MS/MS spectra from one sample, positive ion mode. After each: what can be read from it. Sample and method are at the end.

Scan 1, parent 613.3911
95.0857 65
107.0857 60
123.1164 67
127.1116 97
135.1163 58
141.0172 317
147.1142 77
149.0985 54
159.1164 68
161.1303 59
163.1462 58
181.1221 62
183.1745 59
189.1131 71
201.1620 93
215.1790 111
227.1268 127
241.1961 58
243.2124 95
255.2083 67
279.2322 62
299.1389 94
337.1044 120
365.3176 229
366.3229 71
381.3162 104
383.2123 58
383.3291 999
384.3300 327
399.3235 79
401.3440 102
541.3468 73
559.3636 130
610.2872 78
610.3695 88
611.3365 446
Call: Likely formula C33H56O10 ([M+H]+, ion C33H57O10+). This scan alone may not settle the call. Eluted at 333 s.
Peak assignments: 95.0857 C7H11+; 107.0857 C8H11+; 123.1164 C9H15+; 127.1116 C8H15O+; 135.1163 C10H15+; 141.0172 C6H5O4+; 159.1164 C12H15+; 181.1221 C11H17O2+; 183.1745 C12H23O+; 189.1131 C9H17O4+; 201.1620 C15H21+; 215.1790 C16H23+; 227.1268 C12H19O4+; 241.1961 C18H25+; 243.2124 C18H27+; 279.2322 C18H31O2+; 383.3291 C27H43O+; 399.3235 C27H43O2+; 401.3440 C27H45O2+; 559.3636 C33H51O7+ (3 H2O lost)

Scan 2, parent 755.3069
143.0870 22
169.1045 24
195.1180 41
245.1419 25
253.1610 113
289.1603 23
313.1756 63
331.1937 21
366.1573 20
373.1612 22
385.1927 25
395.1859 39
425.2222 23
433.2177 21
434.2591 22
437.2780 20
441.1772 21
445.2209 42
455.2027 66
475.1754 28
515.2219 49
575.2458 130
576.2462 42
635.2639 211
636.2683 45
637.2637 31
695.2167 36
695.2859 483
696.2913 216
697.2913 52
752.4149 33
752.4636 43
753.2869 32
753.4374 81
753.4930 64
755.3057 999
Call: Tentative composition C34H52NaO17+. Eluted at 333 s.
Peak assignments: 143.0870 C11H11+; 195.1180 C15H15+; 253.1610 C18H21O+; 313.1756 C18H26NaO3+; 433.2177 C22H34NaO7+; 437.2780 C21H41O9+; 455.2027 C24H32NaO7+; 475.1754 C19H32NaO12+; 515.2219 C26H36NaO9+; 575.2458 C28H40NaO11+; 635.2639 C30H44NaO13+; 695.2859 C32H48NaO15+ (C2H4O2 lost); 755.3057 precursor

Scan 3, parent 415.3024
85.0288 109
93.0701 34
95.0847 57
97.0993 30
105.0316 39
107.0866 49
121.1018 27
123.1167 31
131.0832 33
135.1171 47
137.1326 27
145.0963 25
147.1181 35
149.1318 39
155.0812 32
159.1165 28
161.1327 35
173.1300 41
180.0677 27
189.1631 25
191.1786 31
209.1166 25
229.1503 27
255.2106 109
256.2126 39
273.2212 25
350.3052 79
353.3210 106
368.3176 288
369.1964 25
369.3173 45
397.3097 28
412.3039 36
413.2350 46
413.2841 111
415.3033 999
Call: Small ions: 161.1327 C12H17+, 145.0963 C6H13N2O2+, 137.1326 C10H17+, 135.1171 C10H15+, 123.1167 C9H15+, 121.1018 C9H13+, 107.0866 C8H11+, 93.0701 C7H9+, 85.0288 C4H5O2+. No confident formula. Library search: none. Eluted at 334 s.

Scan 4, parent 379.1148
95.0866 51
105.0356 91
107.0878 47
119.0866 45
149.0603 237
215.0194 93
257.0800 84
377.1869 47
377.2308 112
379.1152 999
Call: Tentative composition C20H20NaO6+. This scan alone may not settle the call. Eluted at 336 s.
Peak assignments: 95.0866 C7H11+; 119.0866 C9H11+; 149.0603 C9H9O2+; 379.1152 precursor

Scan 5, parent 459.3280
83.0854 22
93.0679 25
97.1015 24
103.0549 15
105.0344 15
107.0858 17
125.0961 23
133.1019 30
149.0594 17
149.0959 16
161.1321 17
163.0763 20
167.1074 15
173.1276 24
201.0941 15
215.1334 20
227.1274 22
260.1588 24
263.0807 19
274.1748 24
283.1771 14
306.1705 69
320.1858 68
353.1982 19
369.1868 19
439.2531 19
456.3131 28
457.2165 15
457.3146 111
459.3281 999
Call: Small ions: 133.1019 C10H13+, 107.0858 C8H11+, 103.0549 C8H7+, 97.1015 C7H13+, 83.0854 C6H11+. No confident formula. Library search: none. Eluted at 336 s.

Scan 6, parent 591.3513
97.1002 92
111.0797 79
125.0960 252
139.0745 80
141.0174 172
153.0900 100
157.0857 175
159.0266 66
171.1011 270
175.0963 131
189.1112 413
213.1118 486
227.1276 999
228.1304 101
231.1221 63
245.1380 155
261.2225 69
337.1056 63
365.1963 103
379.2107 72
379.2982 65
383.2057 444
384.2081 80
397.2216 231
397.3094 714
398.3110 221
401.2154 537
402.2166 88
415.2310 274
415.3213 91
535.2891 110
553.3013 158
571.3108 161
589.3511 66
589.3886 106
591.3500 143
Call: Neutral losses: C4H8 to 535.2891. Small ions: 97.1002 C7H13+. Ranked ion formulas (unconfirmed): C33H51O9+ (85% of fragment height). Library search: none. Eluted at 337 s.

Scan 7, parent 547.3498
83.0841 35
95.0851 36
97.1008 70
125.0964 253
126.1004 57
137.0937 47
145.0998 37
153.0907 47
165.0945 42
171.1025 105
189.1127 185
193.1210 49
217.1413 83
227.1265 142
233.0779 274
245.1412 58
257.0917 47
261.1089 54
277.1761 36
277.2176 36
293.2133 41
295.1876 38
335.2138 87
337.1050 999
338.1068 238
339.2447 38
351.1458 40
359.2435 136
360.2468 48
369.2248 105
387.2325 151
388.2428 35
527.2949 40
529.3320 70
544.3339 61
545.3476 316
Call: Tentative composition C28H51O10+. This scan alone may not settle the call. Eluted at 338 s.

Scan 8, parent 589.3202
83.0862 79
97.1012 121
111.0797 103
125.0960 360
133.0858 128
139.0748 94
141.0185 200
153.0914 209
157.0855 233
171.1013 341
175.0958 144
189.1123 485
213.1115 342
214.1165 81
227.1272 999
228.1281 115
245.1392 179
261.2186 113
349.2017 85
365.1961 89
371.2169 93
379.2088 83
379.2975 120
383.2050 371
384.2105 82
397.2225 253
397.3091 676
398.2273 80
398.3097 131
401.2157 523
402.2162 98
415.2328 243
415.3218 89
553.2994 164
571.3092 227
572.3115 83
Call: Tentative composition C29H49O12+. Eluted at 339 s.
Peak assignments: 83.0862 C6H11+; 97.1012 C7H13+; 111.0797 C7H11O+; 125.0960 C8H13O+; 133.0858 C6H13O3+; 139.0748 C8H11O2+; 141.0185 C6H5O4+; 153.0914 C9H13O2+; 157.0855 C8H13O3+; 171.1013 C9H15O3+; 175.0958 C8H15O4+; 189.1123 C9H17O4+; 213.1115 C11H17O4+; 227.1272 C12H19O4+; 245.1392 C12H21O5+; 349.2017 C20H29O5+; 365.1961 C20H29O6+; 379.2088 C21H31O6+; 379.2975 C27H39O+; 383.2050 C20H31O7+; 397.2225 C21H33O7+; 397.3091 C27H41O2+; 401.2157 C20H33O8+; 415.2328 C21H35O8+; 415.3218 C27H43O3+; 553.2994 C29H45O10+ (2 H2O lost); 571.3092 C29H47O11+ (H2O lost)

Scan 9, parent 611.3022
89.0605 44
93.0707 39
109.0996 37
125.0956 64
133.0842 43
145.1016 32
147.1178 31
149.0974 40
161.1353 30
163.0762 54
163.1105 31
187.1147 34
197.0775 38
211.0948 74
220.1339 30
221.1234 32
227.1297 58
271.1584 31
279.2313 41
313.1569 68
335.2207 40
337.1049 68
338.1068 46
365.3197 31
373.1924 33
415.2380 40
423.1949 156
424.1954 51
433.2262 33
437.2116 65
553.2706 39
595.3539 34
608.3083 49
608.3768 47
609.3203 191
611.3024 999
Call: Ion formula C29H48NaO12+; adduct and structure open. This scan alone may not settle the call. Eluted at 340 s.

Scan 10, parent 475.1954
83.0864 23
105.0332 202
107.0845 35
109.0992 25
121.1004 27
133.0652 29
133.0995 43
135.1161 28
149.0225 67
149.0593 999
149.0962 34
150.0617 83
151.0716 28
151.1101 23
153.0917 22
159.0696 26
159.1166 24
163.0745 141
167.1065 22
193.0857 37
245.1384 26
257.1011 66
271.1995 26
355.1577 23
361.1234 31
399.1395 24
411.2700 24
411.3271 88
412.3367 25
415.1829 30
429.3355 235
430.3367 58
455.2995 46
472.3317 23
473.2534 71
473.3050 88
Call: Likely formula C25H30O9 ([M+H]+, ion C25H31O9+). This ion alone may not settle the call. Eluted at 341 s.
Peak assignments: 105.0332 C7H5O+; 149.0225 C8H5O3+; 149.0593 C9H9O2+; 163.0745 C10H11O2+; 257.1011 C12H17O6+

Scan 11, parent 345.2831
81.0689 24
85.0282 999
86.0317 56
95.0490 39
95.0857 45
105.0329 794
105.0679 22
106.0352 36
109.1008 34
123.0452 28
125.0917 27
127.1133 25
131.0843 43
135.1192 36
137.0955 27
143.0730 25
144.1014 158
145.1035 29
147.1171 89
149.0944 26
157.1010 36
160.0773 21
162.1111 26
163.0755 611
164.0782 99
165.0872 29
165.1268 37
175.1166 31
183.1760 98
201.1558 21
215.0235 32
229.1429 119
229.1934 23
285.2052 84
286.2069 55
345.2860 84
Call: Tentative composition C19H38NO4+. The selected precursor is its M+1 isotope peak. Eluted at 342 s.

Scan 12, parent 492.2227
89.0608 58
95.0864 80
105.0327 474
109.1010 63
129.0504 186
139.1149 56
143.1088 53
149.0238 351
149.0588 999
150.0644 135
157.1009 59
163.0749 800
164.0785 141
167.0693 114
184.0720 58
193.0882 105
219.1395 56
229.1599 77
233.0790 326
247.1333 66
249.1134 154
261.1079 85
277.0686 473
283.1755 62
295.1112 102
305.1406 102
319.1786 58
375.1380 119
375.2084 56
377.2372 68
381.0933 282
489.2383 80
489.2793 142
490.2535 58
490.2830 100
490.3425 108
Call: Likely formula C25H30O9 ([M+NH4]+, ion C25H34NO9+). This ion alone may not settle the call. Eluted at 343 s.
Peak assignments: 89.0608 C4H9O2+; 95.0864 C7H11+; 105.0327 C7H5O+; 109.1010 C8H13+; 149.0238 C8H5O3+; 149.0588 C9H9O2+; 157.1009 C12H13+; 163.0749 C10H11O2+; 167.0693 C9H11O3+; 219.1395 C14H19O2+; 229.1599 C16H21O+; 233.0790 C13H13O4+; 247.1333 C15H19O3+; 249.1134 C14H17O4+; 277.0686 C14H13O6+; 283.1755 C12H27O7+; 305.1406 C17H21O5+

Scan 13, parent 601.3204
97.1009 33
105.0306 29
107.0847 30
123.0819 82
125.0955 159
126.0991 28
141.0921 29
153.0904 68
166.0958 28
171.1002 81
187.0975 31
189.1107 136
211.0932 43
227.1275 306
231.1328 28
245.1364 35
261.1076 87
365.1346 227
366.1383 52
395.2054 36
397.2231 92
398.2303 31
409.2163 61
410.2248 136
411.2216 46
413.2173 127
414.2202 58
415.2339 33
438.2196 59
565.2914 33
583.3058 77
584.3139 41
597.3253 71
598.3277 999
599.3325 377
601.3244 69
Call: Ion formula C30H49O12+; adduct and structure open. This scan alone may not settle the call. Much of the strong signal is not assigned to this ion. Eluted at 343 s.

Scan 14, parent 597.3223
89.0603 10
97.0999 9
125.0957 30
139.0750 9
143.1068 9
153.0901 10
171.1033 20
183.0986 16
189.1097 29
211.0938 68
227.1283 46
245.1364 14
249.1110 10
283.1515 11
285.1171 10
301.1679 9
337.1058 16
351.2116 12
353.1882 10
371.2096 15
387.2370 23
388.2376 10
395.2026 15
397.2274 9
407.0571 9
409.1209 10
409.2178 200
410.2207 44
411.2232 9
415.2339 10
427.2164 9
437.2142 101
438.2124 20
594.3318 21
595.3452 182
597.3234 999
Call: Tentative composition C29H50NaO11+. Eluted at 344 s.
Peak assignments: 89.0603 C4H9O2+; 97.0999 C7H13+; 125.0957 C8H13O+; 139.0750 C8H11O2+; 143.1068 C8H15O2+; 183.0986 C8H16NaO3+; 211.0938 C9H16NaO4+; 227.1283 C12H19O4+; 285.1171 C10H21O9+; 351.2116 C18H32NaO5+; 371.2096 C19H31O7+; 395.2026 C19H32NaO7+; 409.2178 C20H34NaO7+; 427.2164 C18H35O11+; 437.2142 C21H34NaO8+; 597.3234 precursor

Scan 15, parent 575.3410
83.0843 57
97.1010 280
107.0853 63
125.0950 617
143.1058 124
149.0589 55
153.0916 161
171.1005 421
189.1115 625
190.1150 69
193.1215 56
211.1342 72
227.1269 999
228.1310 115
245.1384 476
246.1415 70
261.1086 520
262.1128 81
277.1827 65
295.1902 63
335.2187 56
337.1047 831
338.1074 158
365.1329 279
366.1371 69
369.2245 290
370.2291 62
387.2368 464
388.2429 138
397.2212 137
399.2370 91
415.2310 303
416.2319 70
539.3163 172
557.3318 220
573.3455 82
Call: Tentative composition C29H51O11+. Eluted at 345 s.
Peak assignments: 83.0843 C6H11+; 97.1010 C7H13+; 107.0853 C8H11+; 125.0950 C8H13O+; 143.1058 C8H15O2+; 149.0589 C9H9O2+; 153.0916 C9H13O2+; 171.1005 C9H15O3+; 189.1115 C9H17O4+; 193.1215 C12H17O2+; 211.1342 C12H19O3+; 227.1269 C12H19O4+; 245.1384 C12H21O5+; 295.1902 C17H27O4+; 335.2187 C20H31O4+; 369.2245 C20H33O6+; 387.2368 C20H35O7+; 397.2212 C21H33O7+; 399.2370 C21H35O7+; 415.2310 C21H35O8+; 557.3318 C29H49O10+ (H2O lost)

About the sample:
Sample origin: Homo sapiens
Mass spectrometer: maXis
Preparation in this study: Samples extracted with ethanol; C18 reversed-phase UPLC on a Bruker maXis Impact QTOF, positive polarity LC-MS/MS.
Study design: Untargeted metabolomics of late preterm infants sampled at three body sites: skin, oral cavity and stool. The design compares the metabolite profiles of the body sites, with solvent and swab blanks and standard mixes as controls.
Material: feces
Method: C18 RP-UPLC maXis Impact positive mode
Clinical group: healthy late preterm infant
MassIVE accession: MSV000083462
